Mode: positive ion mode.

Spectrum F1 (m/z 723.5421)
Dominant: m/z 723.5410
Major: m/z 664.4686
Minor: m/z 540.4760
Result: Tentatively the lipid SM 34:2;O2 (C39H77N2O6P, [M+Na]+). Estimated probability 0.55. Elutes at 314 s.
Peak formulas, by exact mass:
- 664.4686: C36H68NNaO6P+ loss of C3H9N
- 723.5410: C39H77N2NaO6P+ (precursor)

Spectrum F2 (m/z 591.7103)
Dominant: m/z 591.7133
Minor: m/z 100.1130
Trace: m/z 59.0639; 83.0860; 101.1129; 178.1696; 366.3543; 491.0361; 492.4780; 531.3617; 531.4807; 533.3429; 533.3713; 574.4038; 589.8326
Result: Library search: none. No confident formula. By mass alone: 100.1130 C6H14N+, 83.0860 C6H11+. Elutes at 321 s.

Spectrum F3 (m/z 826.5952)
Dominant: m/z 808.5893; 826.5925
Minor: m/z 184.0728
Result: Likely the lipid PC 38:4;O (C46H84NO9P, [M+H]+). Estimated probability 0.71. Elutes at 314 s.
Peak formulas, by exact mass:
- 184.0728: C5H15NO4P+
- 808.5893: C46H83NO8P+ loss of H2O
- 826.5925: C46H85NO9P+ (precursor)

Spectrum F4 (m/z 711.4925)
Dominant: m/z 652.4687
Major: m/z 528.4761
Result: Tentative composition C42H67N2O7+. Another ion of the same compound would help confirm this. Estimated probability 0.62. Elutes at 325 s.
Peak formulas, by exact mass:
- 652.4687: C41H64O6+•

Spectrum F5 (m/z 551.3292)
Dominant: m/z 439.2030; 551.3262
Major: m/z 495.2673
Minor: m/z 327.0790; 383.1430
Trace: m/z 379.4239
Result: Tentatively bis(2,4-ditert-butylphenyl) phenyl phosphate, CC(C)(C)c1ccc(OP(=O)(Oc2ccccc2)Oc2ccc(C(C)(C)C)cc2C(C)(C)C)c(C(C)(C)C)c1 (C34H47O4P, [M+H]+). Likely class: Organic phosphoric acids and derivatives. Estimated probability 0.55. Elutes at 336 s.
Peak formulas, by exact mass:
- 327.0790: C18H16O4P+
- 383.1430: C22H24O4P+
- 439.2030: C26H32O4P+
- 495.2673: C30H40O4P+ loss of C4H8
- 551.3262: C34H48O4P+ (precursor)
Chance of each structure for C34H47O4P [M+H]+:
- bis(2,4-ditert-butylphenyl) phenyl phosphate, CC(C)(C)c1ccc(OP(=O)(Oc2ccccc2)Oc2ccc(C(C)(C)C)cc2C(C)(C)C)c(C(C)(C)C)c1 55%
- none of these 45%

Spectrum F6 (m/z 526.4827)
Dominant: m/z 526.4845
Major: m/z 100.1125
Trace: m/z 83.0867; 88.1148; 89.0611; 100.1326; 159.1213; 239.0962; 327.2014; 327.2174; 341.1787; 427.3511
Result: Composition C32H64NO4+; not identified further. A better scan would help confirm this. Estimated probability 0.90. Elutes at 328 s.
Peak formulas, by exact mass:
- 83.0867: C6H11+
- 100.1125: C6H14N+
- 526.4845: C32H64NO4+ (precursor)

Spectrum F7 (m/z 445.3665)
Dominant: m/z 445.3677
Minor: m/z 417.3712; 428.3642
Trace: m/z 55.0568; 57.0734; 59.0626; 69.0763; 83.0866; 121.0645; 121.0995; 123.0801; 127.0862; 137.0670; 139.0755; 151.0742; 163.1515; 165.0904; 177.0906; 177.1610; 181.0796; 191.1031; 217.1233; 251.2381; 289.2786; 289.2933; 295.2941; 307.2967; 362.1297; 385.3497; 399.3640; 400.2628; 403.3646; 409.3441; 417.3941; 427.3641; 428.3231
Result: Tentative composition C29H49O3+. A better scan would help confirm this. Elutes at 314 s.

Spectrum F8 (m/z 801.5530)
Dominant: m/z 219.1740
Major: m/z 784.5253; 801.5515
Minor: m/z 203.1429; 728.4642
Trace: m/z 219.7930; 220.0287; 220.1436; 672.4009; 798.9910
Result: Tentatively Irganox 3114, CC(C)(C)c1cc(Cn2c(=O)n(Cc3cc(C(C)(C)C)c(O)c(C(C)(C)C)c3)c(=O)n(Cc3cc(C(C)(C)C)c(O)c(C(C)(C)C)c3)c2=O)cc(C(C)(C)C)c1O (C48H69N3O6, [M+NH4]+). Likely class: Benzene and substituted derivatives. Estimated probability 0.66. Elutes at 334 s.
Peak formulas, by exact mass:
- 203.1429: C14H19O+
- 219.1740: C15H23O+
- 728.4642: C44H62N3O6+ loss of C4H11N
- 784.5253: C48H70N3O6+ loss of NH3
- 801.5515: C48H73N4O6+ (precursor)
Chance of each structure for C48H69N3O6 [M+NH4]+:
- Irganox 3114, CC(C)(C)c1cc(Cn2c(=O)n(Cc3cc(C(C)(C)C)c(O)c(C(C)(C)C)c3)c(=O)n(Cc3cc(C(C)(C)C)c(O)c(C(C)(C)C)c3)c2=O)cc(C(C)(C)C)c1O 66%
- none of these 34%

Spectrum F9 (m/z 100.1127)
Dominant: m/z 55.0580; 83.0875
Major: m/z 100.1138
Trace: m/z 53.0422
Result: Composition C6H14N+; not identified further. Elutes at 326 s.

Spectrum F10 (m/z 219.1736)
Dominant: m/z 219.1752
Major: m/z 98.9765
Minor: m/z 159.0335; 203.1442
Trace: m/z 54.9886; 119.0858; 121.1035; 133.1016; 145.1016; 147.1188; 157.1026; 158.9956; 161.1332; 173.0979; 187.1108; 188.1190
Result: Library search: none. No confident formula. By mass alone: 161.1332 C12H17+, 133.1016 C10H13+, 119.0858 C9H11+. Elutes at 339 s.

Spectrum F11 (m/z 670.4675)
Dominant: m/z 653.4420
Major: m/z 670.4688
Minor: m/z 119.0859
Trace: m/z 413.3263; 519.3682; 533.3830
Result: Likely formula C40H60O7 ([M+NH4]+, ion C40H64NO7+). Estimated probability 0.79. Elutes at 323 s.
Peak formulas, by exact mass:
- 119.0859: C9H11+
- 519.3682: C31H51O6+
- 533.3830: C32H53O6+
- 653.4420: C40H61O7+ loss of NH3
- 670.4688: C40H64NO7+ (precursor)
Chance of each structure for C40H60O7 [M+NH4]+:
- CCCCCCCCCCCCCCCCCC(=O)OCC(O)C1OC(c2ccc(C)cc2)OC2COC(c3ccc(C)cc3)OC21 30%
- CCCCCCCCCCCCCCCCCC(=O)OCC(O)C1OC(c2ccc(C)c(C)c2)OC2COC(c3ccccc3)OC21 (in silico) 3%
- CCCCCCCCCCCCCCCC(=O)OCC(O)C1OC(c2ccc(CC)cc2)OC2COC(c3ccc(CC)cc3)OC21 (in silico) 3%
- none of these 64%

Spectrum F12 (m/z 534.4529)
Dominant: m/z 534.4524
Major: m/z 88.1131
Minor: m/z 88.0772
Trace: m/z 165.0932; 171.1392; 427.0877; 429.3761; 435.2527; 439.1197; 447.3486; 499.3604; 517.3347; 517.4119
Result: Tentative composition C33H60NO4+. A better scan would help confirm this. Estimated probability 0.82. Elutes at 326 s.
Peak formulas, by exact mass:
- 88.1131: C5H14N+
- 429.3761: C29H49O2+
- 447.3486: C28H47O4+ loss of C5H13N
- 534.4524: C33H60NO4+ (precursor)

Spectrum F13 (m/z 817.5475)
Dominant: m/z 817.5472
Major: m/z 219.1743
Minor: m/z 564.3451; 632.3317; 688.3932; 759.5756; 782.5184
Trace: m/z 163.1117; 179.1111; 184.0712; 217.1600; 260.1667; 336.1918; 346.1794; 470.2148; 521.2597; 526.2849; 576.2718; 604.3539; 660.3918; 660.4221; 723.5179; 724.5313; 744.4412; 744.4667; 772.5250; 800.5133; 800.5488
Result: Likely formula C48H69N3O7 ([M+NH4]+, ion C48H73N4O7+). Likely class: Benzene and substituted derivatives. Estimated probability 0.71. Elutes at 317 s.
Peak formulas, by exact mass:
- 163.1117: C11H15O+
- 184.0712: C7H10N3O3+
- 217.1600: C15H21O+
- 219.1743: C15H23O+
- 260.1667: C16H22NO2+
- 336.1918: C17H26N3O4+
- 564.3451: C33H46N3O5+
- 576.2718: C32H38N3O7+
- 632.3317: C36H46N3O7+
- 660.3918: C40H54NO7+
- 723.5179: C45H71O7+ loss of C3H2N4
- 772.5250: C47H70N3O6+ loss of CH3NO
- 817.5472: C48H73N4O7+ (precursor)
Chance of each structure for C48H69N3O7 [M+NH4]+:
- CC(C)(C)c1cc(Cn2c(=O)n(Cc3cc(C(C)(C)C)c(O)c(C(C)(C)C)c3)c(=O)n(C(O)c3cc(C(C)(C)C)c(O)c(C(C)(C)C)c3)c2=O)cc(C(C)(C)C)c1O (in silico) 12%
- CC(C)(C)c1cc(Cn2c(=O)n(Cc3cc(C(C)(C)C)c(O)c(C(C)(C)C)c3)c(=O)n(Cc3cc(C(C)(C)C)c(O)c(C(C)(C)CO)c3)c2=O)cc(C(C)(C)C)c1O (in silico) 4%
- none of these 84%

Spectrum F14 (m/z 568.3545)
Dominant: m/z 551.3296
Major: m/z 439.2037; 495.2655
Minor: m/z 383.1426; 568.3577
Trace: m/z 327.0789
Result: Likely formula C34H47O4P ([M+NH4]+, ion C34H51NO4P+). Estimated probability 0.90. Elutes at 336 s.
Peak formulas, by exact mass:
- 327.0789: C18H16O4P+
- 383.1426: C22H24O4P+
- 439.2037: C26H32O4P+
- 495.2655: C30H40O4P+ loss of C4H11N
- 551.3296: C34H48O4P+ loss of NH3
- 568.3577: C34H51NO4P+ (precursor)
Chance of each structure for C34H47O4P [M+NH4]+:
- bis(2,4-ditert-butylphenyl) phenyl phosphate, CC(C)(C)c1ccc(OP(=O)(Oc2ccccc2)Oc2ccc(C(C)(C)C)cc2C(C)(C)C)c(C(C)(C)C)c1 22%
- CC(C)(C)c1ccc(OP(=O)(Oc2ccc(C(C)(C)C)cc2)Oc2ccc(C(C)(C)C)cc2C(C)(C)C)cc1 (in silico) 12%
- none of these 66%

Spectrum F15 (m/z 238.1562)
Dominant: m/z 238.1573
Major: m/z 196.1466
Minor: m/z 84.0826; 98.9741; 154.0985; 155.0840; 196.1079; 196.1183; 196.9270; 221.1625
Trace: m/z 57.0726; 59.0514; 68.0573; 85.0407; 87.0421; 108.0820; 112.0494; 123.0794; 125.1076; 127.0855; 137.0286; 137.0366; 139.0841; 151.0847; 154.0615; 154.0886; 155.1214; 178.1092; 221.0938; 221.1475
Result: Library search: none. No confident formula. Mass differences fit C2H2O to 196.1466. By mass alone: 108.0820 C7H10N+, 85.0407 C3H5N2O+. Elutes at 315 s.

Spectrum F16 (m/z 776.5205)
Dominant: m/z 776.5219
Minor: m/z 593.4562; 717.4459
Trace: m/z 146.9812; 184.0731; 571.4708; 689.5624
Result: Tentative composition C44H75NO8P+. Elutes at 334 s.

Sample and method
Source: Homo sapiens
Treatment: peak exercise
Clinical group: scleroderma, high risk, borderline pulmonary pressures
Material: plasma
Method: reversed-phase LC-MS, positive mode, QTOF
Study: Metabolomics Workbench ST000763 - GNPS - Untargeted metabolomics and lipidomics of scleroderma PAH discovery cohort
